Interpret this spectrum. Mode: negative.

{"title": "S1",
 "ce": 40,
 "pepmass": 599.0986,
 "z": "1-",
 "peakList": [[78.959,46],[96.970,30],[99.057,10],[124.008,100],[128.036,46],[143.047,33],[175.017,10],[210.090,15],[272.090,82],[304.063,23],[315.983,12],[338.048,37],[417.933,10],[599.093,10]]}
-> No confident match or formula. RT = 72 s

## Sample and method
Mass spectrometer: Thermo Q Exactive HF hybrid Orbitrap
Run type: pooled QC
Run details: material: Brain cortex; chromatography: Reversed phase; Thermo Hypersil GOLD aQ (100 x 2.1mm,1.9um)
Project: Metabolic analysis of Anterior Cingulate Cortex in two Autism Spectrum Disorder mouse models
